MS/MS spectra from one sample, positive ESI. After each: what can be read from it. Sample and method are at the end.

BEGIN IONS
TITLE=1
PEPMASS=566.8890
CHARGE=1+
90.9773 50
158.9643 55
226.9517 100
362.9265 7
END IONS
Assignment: Reads as inorganic or metal-containing ion. Estimated probability 0.80. Elutes at 0.6 min.

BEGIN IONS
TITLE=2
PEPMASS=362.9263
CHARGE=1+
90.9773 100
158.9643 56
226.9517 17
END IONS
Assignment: Probably not a sample metabolite as such: salt cluster ion, C5H5O10Na6+. Estimated probability 0.94. Elutes at 0.6 min.

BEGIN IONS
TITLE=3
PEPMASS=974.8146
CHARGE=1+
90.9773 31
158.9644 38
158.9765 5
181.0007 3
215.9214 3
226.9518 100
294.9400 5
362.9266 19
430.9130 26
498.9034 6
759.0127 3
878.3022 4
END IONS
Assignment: Probably not a sample metabolite as such: salt cluster ion, C14H10O24F6Na13+. Estimated probability 0.88. Elutes at 0.6 min.

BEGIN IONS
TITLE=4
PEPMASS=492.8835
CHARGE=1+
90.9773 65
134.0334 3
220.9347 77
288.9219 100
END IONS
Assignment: Reads as inorganic or metal-containing ion. Estimated probability 0.80. Elutes at 0.6 min.

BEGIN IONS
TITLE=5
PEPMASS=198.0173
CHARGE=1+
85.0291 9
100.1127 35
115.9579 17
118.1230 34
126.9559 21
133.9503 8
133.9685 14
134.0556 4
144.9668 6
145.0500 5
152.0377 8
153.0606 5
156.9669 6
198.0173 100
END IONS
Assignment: Unassigned. Elutes at 0.6 min.

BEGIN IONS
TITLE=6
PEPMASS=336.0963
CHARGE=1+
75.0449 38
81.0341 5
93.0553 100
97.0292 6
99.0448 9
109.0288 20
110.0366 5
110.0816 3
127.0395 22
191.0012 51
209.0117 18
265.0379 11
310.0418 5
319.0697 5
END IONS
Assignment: [M+NH4]+ of C9H18O10S; a weak lead is O=S(=O)(O)CC1OC(OCC(O)CO)C(O)C(O)C1O or something close to it. Class: Glycerolipids. Estimated probability 0.68. Elutes at 0.7 min.
Ranked candidates for C9H18O10S [M+NH4]+: O=S(=O)(O)CC1OC(OCC(O)CO)C(O)C(O)C1O 0.68; O=S(=O)(O)CC1OC(OC(CO)CO)C(O)C(O)C1O 0.09; none of these 0.23
Fragment ions: m/z 75.0449 C3H7O2+; m/z 81.0341 C5H5O+; m/z 93.0553 C3H9O3+; m/z 97.0292 C5H5O2+; m/z 99.0448 C5H7O2+; m/z 109.0288 C6H5O2+; m/z 127.0395 C6H7O3+; m/z 191.0012 C6H7O5S+; m/z 209.0117 C6H9O6S+; m/z 265.0379 C9H13O7S+; m/z 319.0697 C9H19O10S+

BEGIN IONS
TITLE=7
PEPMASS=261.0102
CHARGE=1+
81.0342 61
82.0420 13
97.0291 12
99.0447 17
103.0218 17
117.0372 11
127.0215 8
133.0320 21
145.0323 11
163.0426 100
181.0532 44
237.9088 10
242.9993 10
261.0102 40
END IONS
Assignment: Tentative composition C6H13O7S2+. Estimated probability 0.60. Elutes at 0.8 min.
Fragment ions: m/z 81.0342 C5H5O+; m/z 97.0291 C5H5O2+; m/z 99.0447 C5H7O2+; m/z 103.0218 C4H7OS+; m/z 117.0372 C5H9OS+; m/z 127.0215 C6H7OS+; m/z 133.0320 C5H9O2S+; m/z 163.0426 C6H11O3S+; m/z 181.0532 C6H13O4S+; m/z 242.9993 C6H11O6S2+; m/z 261.0102 precursor

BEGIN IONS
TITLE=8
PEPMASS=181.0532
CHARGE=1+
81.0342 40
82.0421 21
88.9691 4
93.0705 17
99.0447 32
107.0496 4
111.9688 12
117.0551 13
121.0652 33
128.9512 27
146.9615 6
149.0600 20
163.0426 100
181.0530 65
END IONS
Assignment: Tentative composition C6H13O4S+. This spectrum alone may not be enough to confirm it. Estimated probability 0.83. Elutes at 0.8 min.
Ranked candidates for C6H12O4S [M+H]+: C[S+]([O-])CCC(O)CC(=O)O (in silico) 0.16; none of these 0.84
Fragment ions: m/z 81.0342 C5H5O+; m/z 99.0447 C5H7O2+; m/z 117.0551 C5H9O3+; m/z 163.0426 C6H11O3S+; m/z 181.0530 precursor

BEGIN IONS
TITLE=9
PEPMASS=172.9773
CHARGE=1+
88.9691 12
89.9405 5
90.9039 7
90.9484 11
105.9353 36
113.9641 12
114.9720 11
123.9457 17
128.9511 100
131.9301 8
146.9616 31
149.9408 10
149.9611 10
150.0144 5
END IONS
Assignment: Reads as inorganic or metal-containing ion. Estimated probability 0.80. Elutes at 0.8 min.

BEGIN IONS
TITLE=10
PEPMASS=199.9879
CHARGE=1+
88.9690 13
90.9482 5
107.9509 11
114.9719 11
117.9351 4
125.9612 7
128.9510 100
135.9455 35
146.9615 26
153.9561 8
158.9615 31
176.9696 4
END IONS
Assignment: Reads as inorganic or metal-containing ion. Estimated probability 0.80. Elutes at 1.0 min.

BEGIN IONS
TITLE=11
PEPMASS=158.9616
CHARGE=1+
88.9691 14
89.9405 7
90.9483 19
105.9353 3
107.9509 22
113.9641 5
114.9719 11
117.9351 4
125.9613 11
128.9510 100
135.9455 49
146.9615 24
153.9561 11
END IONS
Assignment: Reads as inorganic or metal-containing ion. Estimated probability 0.80. Elutes at 1.0 min.

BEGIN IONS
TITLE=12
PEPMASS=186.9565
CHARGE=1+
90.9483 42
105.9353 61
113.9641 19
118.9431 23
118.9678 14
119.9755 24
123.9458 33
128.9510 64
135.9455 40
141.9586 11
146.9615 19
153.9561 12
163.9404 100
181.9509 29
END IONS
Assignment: Reads as inorganic or metal-containing ion. Estimated probability 0.80. Elutes at 1.1 min.

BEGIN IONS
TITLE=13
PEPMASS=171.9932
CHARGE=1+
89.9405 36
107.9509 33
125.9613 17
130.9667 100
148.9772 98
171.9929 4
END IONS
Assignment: Reads as inorganic or metal-containing ion. Estimated probability 0.80. Elutes at 1.2 min.

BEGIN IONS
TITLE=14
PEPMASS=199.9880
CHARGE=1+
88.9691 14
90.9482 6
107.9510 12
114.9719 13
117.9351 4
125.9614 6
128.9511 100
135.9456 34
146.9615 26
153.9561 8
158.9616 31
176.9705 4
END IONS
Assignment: Reads as inorganic or metal-containing ion. Estimated probability 0.80. Elutes at 1.3 min.

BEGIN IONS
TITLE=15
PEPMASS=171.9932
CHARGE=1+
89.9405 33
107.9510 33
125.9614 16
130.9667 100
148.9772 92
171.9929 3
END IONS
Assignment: Reads as inorganic or metal-containing ion. Estimated probability 0.80. Elutes at 1.6 min.

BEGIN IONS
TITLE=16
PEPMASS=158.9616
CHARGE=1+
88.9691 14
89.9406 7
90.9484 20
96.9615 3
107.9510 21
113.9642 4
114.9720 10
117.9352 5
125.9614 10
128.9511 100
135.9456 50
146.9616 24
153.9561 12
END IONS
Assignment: Reads as inorganic or metal-containing ion. Estimated probability 0.80. Elutes at 1.8 min.

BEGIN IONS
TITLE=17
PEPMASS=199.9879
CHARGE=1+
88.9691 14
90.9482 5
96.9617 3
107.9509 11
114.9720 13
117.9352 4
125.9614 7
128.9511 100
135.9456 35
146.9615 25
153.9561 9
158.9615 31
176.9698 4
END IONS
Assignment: Reads as inorganic or metal-containing ion. Estimated probability 0.80. Elutes at 2.1 min.

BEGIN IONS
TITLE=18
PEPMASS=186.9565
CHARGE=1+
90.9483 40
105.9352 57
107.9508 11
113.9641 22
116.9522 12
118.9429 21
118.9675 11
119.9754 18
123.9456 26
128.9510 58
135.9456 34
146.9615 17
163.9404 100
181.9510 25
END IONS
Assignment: Reads as inorganic or metal-containing ion. Estimated probability 0.80. Elutes at 2.1 min.

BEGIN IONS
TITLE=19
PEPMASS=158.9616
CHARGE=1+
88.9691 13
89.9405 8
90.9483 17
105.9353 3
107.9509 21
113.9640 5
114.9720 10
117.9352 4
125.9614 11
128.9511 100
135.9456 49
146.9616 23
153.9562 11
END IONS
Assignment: Reads as inorganic or metal-containing ion. Estimated probability 0.80. Elutes at 2.4 min.

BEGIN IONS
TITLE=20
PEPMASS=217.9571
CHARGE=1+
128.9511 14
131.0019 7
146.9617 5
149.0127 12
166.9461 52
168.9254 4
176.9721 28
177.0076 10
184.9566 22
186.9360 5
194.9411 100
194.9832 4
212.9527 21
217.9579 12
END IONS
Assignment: Reads as inorganic or metal-containing ion. Estimated probability 0.80. Elutes at 2.5 min.

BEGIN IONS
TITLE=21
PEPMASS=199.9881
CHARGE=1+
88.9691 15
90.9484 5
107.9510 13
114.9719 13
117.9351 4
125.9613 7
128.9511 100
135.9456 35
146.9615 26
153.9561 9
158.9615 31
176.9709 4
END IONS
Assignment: Reads as inorganic or metal-containing ion. Estimated probability 0.80. Elutes at 2.7 min.

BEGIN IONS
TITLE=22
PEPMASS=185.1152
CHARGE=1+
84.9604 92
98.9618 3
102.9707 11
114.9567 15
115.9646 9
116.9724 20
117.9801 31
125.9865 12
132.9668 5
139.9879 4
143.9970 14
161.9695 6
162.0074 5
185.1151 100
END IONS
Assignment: Reads as inorganic or metal-containing ion. Estimated probability 0.80. Elutes at 2.7 min.

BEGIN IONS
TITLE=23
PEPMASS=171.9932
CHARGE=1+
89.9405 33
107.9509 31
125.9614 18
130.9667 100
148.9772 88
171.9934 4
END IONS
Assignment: Reads as inorganic or metal-containing ion. Estimated probability 0.80. Elutes at 2.8 min.

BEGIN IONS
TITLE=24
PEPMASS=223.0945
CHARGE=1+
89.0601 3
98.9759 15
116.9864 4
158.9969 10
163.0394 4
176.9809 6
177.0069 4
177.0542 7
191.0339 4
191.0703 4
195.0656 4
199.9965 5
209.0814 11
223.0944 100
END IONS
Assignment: Tentative composition C10H16NaO4+. This scan alone may not settle the call. Elutes at 2.8 min.

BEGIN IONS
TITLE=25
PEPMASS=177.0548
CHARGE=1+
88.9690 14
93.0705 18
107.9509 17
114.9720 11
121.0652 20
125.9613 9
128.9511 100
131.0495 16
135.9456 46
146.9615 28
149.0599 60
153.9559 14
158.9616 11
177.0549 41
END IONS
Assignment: Tentative composition C10H9O3+. Some main peaks are unassigned, so the spectrum may be mixed. Elutes at 2.8 min.

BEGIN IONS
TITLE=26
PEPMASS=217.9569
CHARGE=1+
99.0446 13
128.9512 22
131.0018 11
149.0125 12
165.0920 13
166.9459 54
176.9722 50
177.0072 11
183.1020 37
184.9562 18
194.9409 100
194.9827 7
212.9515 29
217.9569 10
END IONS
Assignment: Probably not a sample metabolite as such: iron adduct ion, FeC5H8NO3S+. Estimated probability 0.88. Elutes at 2.8 min.

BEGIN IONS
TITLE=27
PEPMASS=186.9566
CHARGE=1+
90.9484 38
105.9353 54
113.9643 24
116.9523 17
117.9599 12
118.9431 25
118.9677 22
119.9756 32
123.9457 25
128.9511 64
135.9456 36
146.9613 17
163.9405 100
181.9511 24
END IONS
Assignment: Reads as inorganic or metal-containing ion. Estimated probability 0.80. Elutes at 2.9 min.

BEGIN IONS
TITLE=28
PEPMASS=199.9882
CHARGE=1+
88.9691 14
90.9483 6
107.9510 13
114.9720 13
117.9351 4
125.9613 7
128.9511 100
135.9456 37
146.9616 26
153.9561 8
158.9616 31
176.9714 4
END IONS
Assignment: Reads as inorganic or metal-containing ion. Estimated probability 0.80. Elutes at 3.0 min.

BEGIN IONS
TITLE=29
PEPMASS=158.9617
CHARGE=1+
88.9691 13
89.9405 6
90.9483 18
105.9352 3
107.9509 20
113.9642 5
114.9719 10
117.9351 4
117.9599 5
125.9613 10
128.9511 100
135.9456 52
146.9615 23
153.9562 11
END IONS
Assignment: Reads as inorganic or metal-containing ion. Estimated probability 0.80. Elutes at 3.1 min.

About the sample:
Organism: Stachytarpheta cayennensis
Mass spectrometer: Q Exactive
Material: plant
Extract: methanol-water (4:1)
Latitude and longitude as deposited: 21.64 N, 158.07 W
Method: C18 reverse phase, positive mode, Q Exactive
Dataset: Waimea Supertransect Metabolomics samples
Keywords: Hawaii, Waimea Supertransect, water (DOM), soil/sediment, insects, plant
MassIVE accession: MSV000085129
